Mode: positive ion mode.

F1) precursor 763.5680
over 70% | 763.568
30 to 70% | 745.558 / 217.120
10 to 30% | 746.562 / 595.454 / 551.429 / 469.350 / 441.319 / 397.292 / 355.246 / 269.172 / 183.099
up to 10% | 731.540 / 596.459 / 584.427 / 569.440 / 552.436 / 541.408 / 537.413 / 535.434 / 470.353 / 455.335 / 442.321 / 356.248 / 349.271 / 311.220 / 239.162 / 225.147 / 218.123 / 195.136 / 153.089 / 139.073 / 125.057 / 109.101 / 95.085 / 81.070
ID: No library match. No formula scored well. Losses from the precursor: H2O to 745.558. Low-mass fragments fit 109.101 C8H13+, 95.085 C7H11+, 81.070 C6H9+. Retention time: 5.8 min.

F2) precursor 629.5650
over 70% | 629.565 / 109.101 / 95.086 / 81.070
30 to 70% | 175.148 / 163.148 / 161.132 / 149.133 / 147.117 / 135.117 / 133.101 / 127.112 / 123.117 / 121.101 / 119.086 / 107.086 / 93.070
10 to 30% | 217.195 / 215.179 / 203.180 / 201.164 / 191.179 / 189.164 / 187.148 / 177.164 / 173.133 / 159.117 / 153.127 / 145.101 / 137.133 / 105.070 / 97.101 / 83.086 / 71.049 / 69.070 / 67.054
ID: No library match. Formula candidates: C45H73O+, score 0.84. If right, neutral C45H72O, [M+H]+. Assuming C45H73O+: main product ions: 217.195 C16H25+, 215.179 C16H23+, 203.180 C15H23+, 201.164 C15H21+, 191.179 C14H23+, 189.164 C14H21+, 187.148 C14H19+, 177.164 C13H21+, 175.148 C13H19+, 173.133 C13H17+, 163.148 C12H19+, 161.132 C12H17+, 159.117 C12H15+, 153.127 C10H17O+, 149.133 C11H17+, 145.101 C11H13+, 137.133 C10H17+, 127.112 C8H15O+, 119.086 C9H11+, 109.101 C8H13+, 107.086 C8H11+, 105.070 C8H9+, 97.101 C7H13+, 95.086 C7H11+, 93.070 C7H9+, 83.086 C6H11+, 81.070 C6H9+, 71.049 C4H7O+, 69.070 C5H9+, 67.054 C5H7+. Retention time: 6.1 min.

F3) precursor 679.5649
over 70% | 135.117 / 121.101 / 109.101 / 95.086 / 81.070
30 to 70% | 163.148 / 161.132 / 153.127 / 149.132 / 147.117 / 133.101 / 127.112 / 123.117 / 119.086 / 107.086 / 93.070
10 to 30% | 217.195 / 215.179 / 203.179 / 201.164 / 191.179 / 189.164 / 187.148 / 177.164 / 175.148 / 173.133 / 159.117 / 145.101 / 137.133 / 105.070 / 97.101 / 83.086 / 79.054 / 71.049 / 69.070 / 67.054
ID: Ion C45H75O4+, likely [M+H-H2O]+ of C45H76O5; structure open. Retention time: 6.3 min.
Peak assignments: 217.195: C16H25+; 215.179: C16H23+; 203.179: C15H23+; 201.164: C15H21+; 191.179: C14H23+; 189.164: C14H21+; 187.148: C14H19+; 177.164: C13H21+; 175.148: C13H19+; 173.133: C13H17+; 163.148: C12H19+; 161.132: C12H17+; 159.117: C12H15+; 153.127: C10H17O+; 149.132: C11H17+; 145.101: C11H13+; 137.133: C10H17+; 127.112: C8H15O+; 119.086: C9H11+; 109.101: C8H13+; 107.086: C8H11+; 105.070: C8H9+; 97.101: C7H13+; 95.086: C7H11+; 93.070: C7H9+; 83.086: C6H11+; 81.070: C6H9+; 79.054: C6H7+; 71.049: C4H7O+; 69.070: C5H9+; 67.054: C5H7+

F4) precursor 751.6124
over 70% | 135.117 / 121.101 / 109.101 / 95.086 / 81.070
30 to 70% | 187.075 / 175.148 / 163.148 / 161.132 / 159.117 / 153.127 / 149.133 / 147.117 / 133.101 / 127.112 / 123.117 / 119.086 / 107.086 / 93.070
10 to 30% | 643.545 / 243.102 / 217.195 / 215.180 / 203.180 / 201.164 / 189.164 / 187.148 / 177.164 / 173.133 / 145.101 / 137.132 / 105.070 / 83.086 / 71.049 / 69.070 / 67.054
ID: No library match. No formula scored well. Low-mass fragments fit 173.133 C13H17+, 163.148 C12H19+, 161.132 C12H17+, 159.117 C12H15+, 153.127 C10H17O+, 149.133 C11H17+, 145.101 C11H13+, 137.132 C10H17+, 127.112 C8H15O+, 119.086 C9H11+, 109.101 C8H13+, 107.086 C8H11+, 105.070 C8H9+, 95.086 C7H11+, 93.070 C7H9+, 83.086 C6H11+, 81.070 C6H9+, 71.049 C4H7O+, 69.070 C5H9+, 67.054 C5H7+. Retention time: 6.0 min.

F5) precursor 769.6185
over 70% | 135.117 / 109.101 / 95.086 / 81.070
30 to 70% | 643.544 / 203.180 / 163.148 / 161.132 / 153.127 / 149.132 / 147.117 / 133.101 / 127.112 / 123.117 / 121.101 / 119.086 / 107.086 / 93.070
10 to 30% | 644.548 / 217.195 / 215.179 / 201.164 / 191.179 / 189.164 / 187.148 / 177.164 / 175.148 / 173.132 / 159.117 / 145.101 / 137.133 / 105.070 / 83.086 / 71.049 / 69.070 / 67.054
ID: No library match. No formula scored well. Low-mass fragments fit 173.132 C13H17+, 163.148 C12H19+, 161.132 C12H17+, 159.117 C12H15+, 153.127 C10H17O+, 149.132 C11H17+, 145.101 C11H13+, 137.133 C10H17+, 127.112 C8H15O+, 119.086 C9H11+, 109.101 C8H13+, 107.086 C8H11+, 105.070 C8H9+, 95.086 C7H11+, 93.070 C7H9+, 83.086 C6H11+, 81.070 C6H9+, 71.049 C4H7O+, 69.070 C5H9+, 67.054 C5H7+. Retention time: 6.0 min.

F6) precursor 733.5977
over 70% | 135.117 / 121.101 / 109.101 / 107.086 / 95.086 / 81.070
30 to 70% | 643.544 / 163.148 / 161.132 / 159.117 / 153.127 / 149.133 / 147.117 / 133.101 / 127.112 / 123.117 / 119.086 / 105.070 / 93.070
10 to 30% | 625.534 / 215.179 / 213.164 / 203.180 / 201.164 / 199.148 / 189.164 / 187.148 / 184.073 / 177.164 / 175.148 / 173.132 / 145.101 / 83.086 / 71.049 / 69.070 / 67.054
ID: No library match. Formula candidates: C45H81O7+, score 0.85. If right, neutral C45H80O7, [M+H]+. Assuming C45H81O7+: fragments: 643.544 C45H71O2+, 215.179 C16H23+, 213.164 C16H21+, 203.180 C15H23+, 201.164 C15H21+, 199.148 C15H19+, 189.164 C14H21+, 187.148 C14H19+, 177.164 C13H21+, 175.148 C13H19+, 173.132 C13H17+, 163.148 C12H19+, 161.132 C12H17+, 159.117 C12H15+, 153.127 C10H17O+, 149.133 C11H17+, 145.101 C11H13+, 127.112 C8H15O+, 119.086 C9H11+, 109.101 C8H13+, 107.086 C8H11+, 105.070 C8H9+, 95.086 C7H11+, 93.070 C7H9+, 83.086 C6H11+, 81.070 C6H9+, 71.049 C4H7O+, 69.070 C5H9+, 67.054 C5H7+. Retention time: 6.2 min.

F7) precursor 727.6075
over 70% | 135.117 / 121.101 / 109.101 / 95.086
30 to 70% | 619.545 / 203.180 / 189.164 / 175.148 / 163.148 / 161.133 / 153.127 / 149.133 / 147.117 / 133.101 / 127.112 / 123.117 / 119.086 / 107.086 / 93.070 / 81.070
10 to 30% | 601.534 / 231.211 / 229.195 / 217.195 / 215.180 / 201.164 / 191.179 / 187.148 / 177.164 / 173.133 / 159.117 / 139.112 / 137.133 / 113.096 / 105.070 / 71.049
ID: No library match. Formula candidates: C43H83O8+, score 0.83. If right, neutral C43H82O8, [M+H]+. Assuming C43H83O8+: peaks explained: 231.211 C17H27+, 229.195 C17H25+, 217.195 C16H25+, 215.180 C16H23+, 203.180 C15H23+, 201.164 C15H21+, 191.179 C14H23+, 189.164 C14H21+, 187.148 C14H19+, 177.164 C13H21+, 175.148 C13H19+, 173.133 C13H17+, 163.148 C12H19+, 161.133 C12H17+, 159.117 C12H15+, 153.127 C10H17O+, 149.133 C11H17+, 139.112 C9H15O+, 137.133 C10H17+, 127.112 C8H15O+, 119.086 C9H11+, 113.096 C7H13O+, 109.101 C8H13+, 107.086 C8H11+, 105.070 C8H9+, 95.086 C7H11+, 93.070 C7H9+, 81.070 C6H9+, 71.049 C4H7O+. Retention time: 5.9 min.

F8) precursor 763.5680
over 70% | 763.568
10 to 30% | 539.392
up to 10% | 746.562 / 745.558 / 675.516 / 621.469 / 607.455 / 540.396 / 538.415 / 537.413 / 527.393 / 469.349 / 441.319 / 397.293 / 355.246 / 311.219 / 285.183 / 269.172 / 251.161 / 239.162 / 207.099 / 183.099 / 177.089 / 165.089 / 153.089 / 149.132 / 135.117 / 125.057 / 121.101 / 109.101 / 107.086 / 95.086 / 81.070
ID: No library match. No formula scored well. Losses from the precursor: H2O to 745.558. Low-mass fragments fit 109.101 C8H13+, 107.086 C8H11+, 95.086 C7H11+, 81.070 C6H9+. Retention time: 6.0 min.

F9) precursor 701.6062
over 70% | 109.101 / 95.086 / 81.070
30 to 70% | 163.148 / 161.132 / 149.133 / 147.117 / 135.117 / 133.101 / 123.117 / 121.101 / 119.086 / 107.086 / 93.070
10 to 30% | 539.319 / 217.195 / 215.179 / 203.180 / 201.164 / 191.179 / 189.164 / 187.148 / 177.164 / 175.148 / 173.133 / 159.117 / 153.127 / 145.101 / 137.133 / 127.112 / 105.070 / 97.101 / 83.086 / 71.049 / 69.070 / 67.054
ID: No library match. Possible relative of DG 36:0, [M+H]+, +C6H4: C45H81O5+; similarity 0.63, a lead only. Formula candidates: C45H81O5+, score 0.45. Low-mass fragments fit 173.133 C13H17+, 163.148 C12H19+, 161.132 C12H17+, 159.117 C12H15+, 153.127 C10H17O+, 149.133 C11H17+, 145.101 C11H13+, 137.133 C10H17+, 127.112 C8H15O+, 119.086 C9H11+, 109.101 C8H13+, 107.086 C8H11+, 105.070 C8H9+, 97.101 C7H13+, 95.086 C7H11+, 93.070 C7H9+, 83.086 C6H11+, 81.070 C6H9+, 71.049 C4H7O+, 69.070 C5H9+, 67.054 C5H7+. Retention time: 6.2 min.

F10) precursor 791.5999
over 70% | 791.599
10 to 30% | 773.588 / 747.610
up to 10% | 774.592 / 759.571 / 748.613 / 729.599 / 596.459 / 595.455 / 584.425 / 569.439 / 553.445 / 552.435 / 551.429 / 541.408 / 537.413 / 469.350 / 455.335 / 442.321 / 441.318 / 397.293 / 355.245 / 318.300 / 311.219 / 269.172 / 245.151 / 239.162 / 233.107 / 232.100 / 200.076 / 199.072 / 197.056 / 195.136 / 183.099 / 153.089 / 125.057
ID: Tentative composition C45H84NaO9+. Retention time: 5.9 min.
Peak assignments: 791.599: C45H84NaO9+ (precursor); 773.588: C45H82NaO8+; 747.610: C44H84NaO7+; 729.599: C44H82NaO6+; 595.455: C33H64NaO7+; 569.439: C31H62NaO7+; 541.408: C29H58NaO7+; 537.413: C30H58NaO6+; 469.350: C25H50NaO6+; 441.318: C23H46NaO6+; 397.293: C21H42NaO5+; 355.245: C18H36NaO5+; 311.219: C16H32NaO4+; 269.172: C13H26NaO4+; 245.151: C14H22NaO2+; 239.162: C12H24NaO3+; 195.136: C10H20NaO2+; 183.099: C8H16NaO3+; 153.089: C7H14NaO2+; 125.057: C5H10NaO2+

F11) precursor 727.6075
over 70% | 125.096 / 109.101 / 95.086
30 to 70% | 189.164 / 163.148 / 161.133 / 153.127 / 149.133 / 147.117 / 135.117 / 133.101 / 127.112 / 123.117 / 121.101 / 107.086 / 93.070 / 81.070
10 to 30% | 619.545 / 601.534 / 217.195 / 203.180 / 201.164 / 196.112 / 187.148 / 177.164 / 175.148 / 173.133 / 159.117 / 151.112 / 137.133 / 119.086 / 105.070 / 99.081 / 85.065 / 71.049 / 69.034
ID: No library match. Formula candidates: C43H83O8+, score 0.81. If right, neutral C43H82O8, [M+H]+. Assuming C43H83O8+: fragments: 217.195 C16H25+, 203.180 C15H23+, 201.164 C15H21+, 189.164 C14H21+, 187.148 C14H19+, 177.164 C13H21+, 175.148 C13H19+, 173.133 C13H17+, 163.148 C12H19+, 161.133 C12H17+, 159.117 C12H15+, 153.127 C10H17O+, 151.112 C10H15O+, 149.133 C11H17+, 137.133 C10H17+, 127.112 C8H15O+, 125.096 C8H13O+, 119.086 C9H11+, 109.101 C8H13+, 107.086 C8H11+, 105.070 C8H9+, 99.081 C6H11O+, 95.086 C7H11+, 93.070 C7H9+, 85.065 C5H9O+, 81.070 C6H9+, 71.049 C4H7O+, 69.034 C4H5O+. Retention time: 6.2 min.

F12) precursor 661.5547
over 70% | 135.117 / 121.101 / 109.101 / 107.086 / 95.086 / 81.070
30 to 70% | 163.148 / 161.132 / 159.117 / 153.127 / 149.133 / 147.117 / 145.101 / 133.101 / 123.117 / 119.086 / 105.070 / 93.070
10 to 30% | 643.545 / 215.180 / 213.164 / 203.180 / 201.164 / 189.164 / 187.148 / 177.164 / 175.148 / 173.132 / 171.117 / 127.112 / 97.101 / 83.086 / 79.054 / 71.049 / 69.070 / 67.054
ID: Tentative composition C45H73O3+. This ion alone may not settle the call. Retention time: 6.0 min.
Peak assignments: 643.545: C45H71O2+; 215.180: C16H23+; 213.164: C16H21+; 203.180: C15H23+; 201.164: C15H21+; 189.164: C14H21+; 187.148: C14H19+; 177.164: C13H21+; 175.148: C13H19+; 173.132: C13H17+; 171.117: C13H15+; 163.148: C12H19+; 161.132: C12H17+; 159.117: C12H15+; 153.127: C10H17O+; 149.133: C11H17+; 145.101: C11H13+; 127.112: C8H15O+; 119.086: C9H11+; 109.101: C8H13+; 107.086: C8H11+; 105.070: C8H9+; 97.101: C7H13+; 95.086: C7H11+; 93.070: C7H9+; 83.086: C6H11+; 81.070: C6H9+; 79.054: C6H7+; 71.049: C4H7O+; 69.070: C5H9+; 67.054: C5H7+

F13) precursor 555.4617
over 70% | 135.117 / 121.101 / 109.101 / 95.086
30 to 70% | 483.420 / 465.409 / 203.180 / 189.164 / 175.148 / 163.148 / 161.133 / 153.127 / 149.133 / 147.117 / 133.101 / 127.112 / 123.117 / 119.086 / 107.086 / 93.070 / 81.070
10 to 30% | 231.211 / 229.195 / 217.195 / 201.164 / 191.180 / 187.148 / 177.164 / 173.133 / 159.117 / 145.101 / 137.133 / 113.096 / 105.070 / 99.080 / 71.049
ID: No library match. Formula candidates: C33H63O6+, score 0.88. If right, neutral C33H62O6, [M+H]+. Assuming C33H63O6+: main product ions: 483.420 C33H55O2+, 465.409 C33H53O+, 231.211 C17H27+, 229.195 C17H25+, 217.195 C16H25+, 203.180 C15H23+, 201.164 C15H21+, 191.180 C14H23+, 189.164 C14H21+, 187.148 C14H19+, 177.164 C13H21+, 175.148 C13H19+, 173.133 C13H17+, 163.148 C12H19+, 161.133 C12H17+, 159.117 C12H15+, 153.127 C10H17O+, 149.133 C11H17+, 145.101 C11H13+, 137.133 C10H17+, 127.112 C8H15O+, 119.086 C9H11+, 113.096 C7H13O+, 109.101 C8H13+, 107.086 C8H11+, 105.070 C8H9+, 99.080 C6H11O+, 95.086 C7H11+, 93.070 C7H9+, 81.070 C6H9+, 71.049 C4H7O+. Retention time: 5.8 min.

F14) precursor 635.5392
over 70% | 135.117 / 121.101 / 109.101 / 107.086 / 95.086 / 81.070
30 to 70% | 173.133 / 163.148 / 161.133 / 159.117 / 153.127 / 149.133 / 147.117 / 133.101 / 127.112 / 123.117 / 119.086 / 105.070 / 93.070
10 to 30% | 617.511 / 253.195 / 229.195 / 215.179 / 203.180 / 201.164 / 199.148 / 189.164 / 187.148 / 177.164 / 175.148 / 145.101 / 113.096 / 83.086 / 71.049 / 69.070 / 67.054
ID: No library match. Formula candidates: C43H71O3+, score 0.80. If right, neutral C43H70O3, [M+H]+. Assuming C43H71O3+: peaks explained: 253.195 C19H25+, 229.195 C17H25+, 215.179 C16H23+, 203.180 C15H23+, 201.164 C15H21+, 199.148 C15H19+, 189.164 C14H21+, 187.148 C14H19+, 177.164 C13H21+, 175.148 C13H19+, 173.133 C13H17+, 163.148 C12H19+, 161.133 C12H17+, 159.117 C12H15+, 153.127 C10H17O+, 149.133 C11H17+, 145.101 C11H13+, 127.112 C8H15O+, 119.086 C9H11+, 113.096 C7H13O+, 109.101 C8H13+, 107.086 C8H11+, 105.070 C8H9+, 95.086 C7H11+, 93.070 C7H9+, 83.086 C6H11+, 81.070 C6H9+, 71.049 C4H7O+, 69.070 C5H9+, 67.054 C5H7+. Retention time: 5.7 min.

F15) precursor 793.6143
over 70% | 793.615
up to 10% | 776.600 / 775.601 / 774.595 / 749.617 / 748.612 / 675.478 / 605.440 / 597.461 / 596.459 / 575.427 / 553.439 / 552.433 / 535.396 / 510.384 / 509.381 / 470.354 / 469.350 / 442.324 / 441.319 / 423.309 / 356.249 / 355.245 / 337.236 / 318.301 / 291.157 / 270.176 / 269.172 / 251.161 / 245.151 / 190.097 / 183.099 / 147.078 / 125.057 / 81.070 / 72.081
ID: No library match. No formula scored well. Low-mass fragments fit 81.070 C6H9+, 72.081 C4H10N+. Retention time: 5.9 min.

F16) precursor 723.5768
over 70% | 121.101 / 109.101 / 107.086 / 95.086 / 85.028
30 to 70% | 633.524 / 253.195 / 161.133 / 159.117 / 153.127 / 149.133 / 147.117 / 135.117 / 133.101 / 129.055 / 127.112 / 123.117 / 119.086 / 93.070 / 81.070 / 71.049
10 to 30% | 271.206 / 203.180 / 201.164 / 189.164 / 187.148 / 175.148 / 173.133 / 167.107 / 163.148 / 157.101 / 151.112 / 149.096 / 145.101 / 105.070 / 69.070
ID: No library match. Formula candidates: C43H79O8+, score 0.85. If right, neutral C43H78O8, [M+H]+. Assuming C43H79O8+: peaks explained: 633.524 C43H69O3+, 271.206 C19H27O+, 253.195 C19H25+, 203.180 C15H23+, 201.164 C15H21+, 189.164 C14H21+, 187.148 C14H19+, 175.148 C13H19+, 173.133 C13H17+, 167.107 C10H15O2+, 163.148 C12H19+, 161.133 C12H17+, 159.117 C12H15+, 157.101 C12H13+, 153.127 C10H17O+, 151.112 C10H15O+, 149.133 C11H17+, 149.096 C10H13O+, 145.101 C11H13+, 129.055 C6H9O3+, 127.112 C8H15O+, 119.086 C9H11+, 109.101 C8H13+, 107.086 C8H11+, 105.070 C8H9+, 95.086 C7H11+, 93.070 C7H9+, 85.028 C4H5O2+, 81.070 C6H9+, 71.049 C4H7O+, 69.070 C5H9+. Retention time: 5.9 min.

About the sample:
Sample origin: Alternaria
Acquired on: Q Exactive
Sample: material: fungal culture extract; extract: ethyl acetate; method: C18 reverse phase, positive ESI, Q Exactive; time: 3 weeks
Project: Chemical and Genetic Fungal Diversity
